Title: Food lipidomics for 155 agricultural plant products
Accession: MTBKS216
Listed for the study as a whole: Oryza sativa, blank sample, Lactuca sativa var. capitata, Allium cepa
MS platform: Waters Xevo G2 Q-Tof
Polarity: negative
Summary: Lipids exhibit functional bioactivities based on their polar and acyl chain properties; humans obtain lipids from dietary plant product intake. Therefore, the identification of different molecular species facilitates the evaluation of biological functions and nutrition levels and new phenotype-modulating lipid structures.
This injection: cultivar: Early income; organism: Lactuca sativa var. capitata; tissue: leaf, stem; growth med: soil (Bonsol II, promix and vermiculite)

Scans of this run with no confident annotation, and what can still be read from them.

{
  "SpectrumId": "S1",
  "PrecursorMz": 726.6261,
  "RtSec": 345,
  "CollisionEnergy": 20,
  "msms": [[680.6191, 999, "C42H82NO5- (CH2O2 lost)"], [681.6499, 344], [383.3533, 313, "C24H47O3-"], [681.6060, 233, "C42H81O6- (CH3NO lost)"], [682.6226, 213], [397.3567, 137], [438.3730, 100], [288.2039, 88], [232.0346, 79], [312.2223, 73], [100.0186, 67], [424.3117, 61], [280.2367, 58], [438.4123, 58], [182.8300, 55], [194.2338, 55], [384.3546, 55]]
}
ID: Composition C43H84NO7-; not identified further. Class: Sphingolipids. A better scan would help confirm this.

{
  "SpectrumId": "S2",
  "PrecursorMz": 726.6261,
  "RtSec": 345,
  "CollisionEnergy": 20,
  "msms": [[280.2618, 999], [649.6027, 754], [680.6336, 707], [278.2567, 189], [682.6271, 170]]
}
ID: Ion formula probably C43H84NO7-. A better scan would help confirm this.

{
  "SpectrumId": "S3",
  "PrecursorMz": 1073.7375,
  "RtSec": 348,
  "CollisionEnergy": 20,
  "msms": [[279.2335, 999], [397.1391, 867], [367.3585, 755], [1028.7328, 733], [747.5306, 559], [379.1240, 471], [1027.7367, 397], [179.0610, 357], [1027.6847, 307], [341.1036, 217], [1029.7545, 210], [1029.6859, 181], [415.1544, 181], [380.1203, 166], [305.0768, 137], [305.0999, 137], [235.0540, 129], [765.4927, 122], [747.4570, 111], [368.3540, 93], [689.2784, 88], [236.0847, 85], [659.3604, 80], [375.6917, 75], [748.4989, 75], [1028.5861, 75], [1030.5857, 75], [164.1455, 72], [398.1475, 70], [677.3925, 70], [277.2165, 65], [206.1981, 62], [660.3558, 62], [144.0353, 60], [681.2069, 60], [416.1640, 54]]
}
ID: Neutral losses: CO2 to 1029.7545, CH2O2 to 1027.7367. Fragments with one fitting formula: 164.1455 C11H18N-.

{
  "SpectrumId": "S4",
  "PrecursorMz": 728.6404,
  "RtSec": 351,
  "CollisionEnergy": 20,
  "msms": [[682.6315, 999, "C42H84NO5- (CH2O2 lost)"], [683.6116, 380], [684.6551, 282, "C42H86NO5- (CO2 lost)"], [683.6524, 233], [338.3513, 148], [383.3505, 137, "C24H47O3-"], [426.4043, 78], [178.1008, 63], [184.0501, 59], [257.2841, 52, "C17H37O-"], [407.1231, 52], [256.2385, 46], [337.3615, 46], [697.2780, 46], [682.9084, 44], [684.5953, 41], [267.2253, 37], [528.7733, 37], [578.4541, 37], [663.9520, 37], [361.4001, 35], [438.3897, 33]]
}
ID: Composition C43H86NO7-; not identified further. Class: Sphingolipids. A better scan would help confirm this.

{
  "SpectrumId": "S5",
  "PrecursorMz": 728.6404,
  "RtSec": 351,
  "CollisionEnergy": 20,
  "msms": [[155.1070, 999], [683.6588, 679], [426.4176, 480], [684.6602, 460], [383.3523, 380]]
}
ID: Ion formula probably C43H86NO7-. A better scan would help confirm this.

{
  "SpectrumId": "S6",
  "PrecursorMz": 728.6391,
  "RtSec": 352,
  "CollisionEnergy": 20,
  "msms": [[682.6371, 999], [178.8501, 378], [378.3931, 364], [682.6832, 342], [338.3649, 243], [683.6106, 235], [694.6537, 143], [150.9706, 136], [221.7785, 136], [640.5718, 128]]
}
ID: Ion formula probably C43H86NO7-. Much of the strong signal is not assigned to this ion.

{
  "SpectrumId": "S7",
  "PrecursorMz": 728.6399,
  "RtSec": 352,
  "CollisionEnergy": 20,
  "msms": [[682.6359, 999, "C42H84NO5- (CH2O2 lost)"], [683.6337, 506], [438.3899, 109], [438.4575, 60], [382.3700, 55, "C24H48NO2-"], [683.5707, 55], [682.7512, 49], [425.3912, 39], [439.4119, 37], [670.9603, 36], [268.2449, 28], [138.9015, 26], [104.9254, 25], [682.9660, 25], [152.9916, 23], [375.9621, 23], [426.3928, 22]]
}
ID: Composition C43H86NO7-; not identified further. Class: Sphingolipids. A better scan would help confirm this.

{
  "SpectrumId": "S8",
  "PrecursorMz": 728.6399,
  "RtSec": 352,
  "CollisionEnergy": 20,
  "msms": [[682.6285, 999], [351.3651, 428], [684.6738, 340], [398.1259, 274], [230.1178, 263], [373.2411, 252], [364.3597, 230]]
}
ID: Ion formula probably C43H86NO7-.

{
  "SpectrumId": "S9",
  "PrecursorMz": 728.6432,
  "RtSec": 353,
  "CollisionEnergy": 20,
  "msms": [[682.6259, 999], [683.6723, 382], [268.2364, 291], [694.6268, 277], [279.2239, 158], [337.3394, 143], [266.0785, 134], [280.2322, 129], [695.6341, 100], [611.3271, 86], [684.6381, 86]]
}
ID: Ion formula probably C43H86NO7-. A better scan would help confirm this. Much of the strong signal is not assigned to this ion.

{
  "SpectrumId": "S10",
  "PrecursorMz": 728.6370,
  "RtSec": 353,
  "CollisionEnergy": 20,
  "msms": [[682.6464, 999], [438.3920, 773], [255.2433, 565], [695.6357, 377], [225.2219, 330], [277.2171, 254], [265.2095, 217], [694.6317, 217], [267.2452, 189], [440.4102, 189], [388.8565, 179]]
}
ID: Ion formula probably C43H86NO7-. A better scan would help confirm this.

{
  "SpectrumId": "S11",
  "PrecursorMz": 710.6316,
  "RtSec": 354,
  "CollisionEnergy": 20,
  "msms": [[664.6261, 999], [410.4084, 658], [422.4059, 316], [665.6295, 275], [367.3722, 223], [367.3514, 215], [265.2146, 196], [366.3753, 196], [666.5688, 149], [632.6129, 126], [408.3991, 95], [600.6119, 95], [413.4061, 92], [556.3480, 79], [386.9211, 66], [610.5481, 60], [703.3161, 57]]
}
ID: Composition C43H84NO6-; not identified further. A better scan would help confirm this.

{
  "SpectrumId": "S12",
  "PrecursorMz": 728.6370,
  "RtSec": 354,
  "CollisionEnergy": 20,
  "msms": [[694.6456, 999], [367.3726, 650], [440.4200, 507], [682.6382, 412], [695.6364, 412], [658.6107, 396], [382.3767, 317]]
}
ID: Composition C43H86NO7-; not identified further. A better scan would help confirm this. Much of the strong signal is not assigned to this ion.

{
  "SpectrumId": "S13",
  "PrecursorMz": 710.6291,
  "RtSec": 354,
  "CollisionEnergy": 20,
  "msms": [[664.6247, 999, "C42H82NO4- (CH2O2 lost)"], [410.4050, 604, "C26H52NO2-"], [665.6238, 478], [265.2062, 225], [666.6536, 219], [265.2229, 197], [646.6222, 188, "C42H80NO3- (CH2O2 + H2O lost)"], [422.3957, 170], [665.6858, 160], [392.4014, 157], [266.2277, 151], [368.3438, 151], [408.3613, 133], [349.3409, 126], [366.3792, 123], [452.3931, 123], [665.2488, 114], [367.3247, 99, "C23H43O3-"], [423.4038, 83], [411.4008, 77], [367.3557, 74, "C24H47O2-"], [282.2412, 65], [368.3886, 65, "C24H50NO-"], [130.0655, 62, "C9H8N-"], [337.6574, 62], [424.4175, 59, "C27H54NO2-"], [254.2171, 55], [440.1242, 55], [628.6132, 55]]
}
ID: Ion formula probably C43H84NO6-. Class: Sphingolipids.

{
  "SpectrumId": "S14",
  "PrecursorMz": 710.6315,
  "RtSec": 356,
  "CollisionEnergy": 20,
  "msms": [[664.6228, 999, "C42H82NO4- (CH2O2 lost)"], [665.6337, 340], [410.3909, 232], [408.3792, 123], [265.2219, 113], [422.3967, 110], [666.6163, 108], [392.3851, 100], [367.3632, 70], [366.3714, 53, "C24H48NO-"], [265.2117, 42], [628.6239, 40, "C39H82NO4- (C4H2O2 lost)"], [633.5919, 36], [266.2197, 34], [253.2154, 33], [282.2426, 32], [368.3814, 30], [654.2337, 27], [422.4295, 23], [411.4120, 22], [614.6020, 22]]
}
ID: Composition C43H84NO6-; not identified further. A better scan would help confirm this.

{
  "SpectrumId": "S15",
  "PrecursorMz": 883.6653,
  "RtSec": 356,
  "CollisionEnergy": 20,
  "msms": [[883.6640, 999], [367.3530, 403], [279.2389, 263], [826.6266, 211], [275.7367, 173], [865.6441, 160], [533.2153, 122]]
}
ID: Ion formula probably C54H91O9-. A better scan would help confirm this.
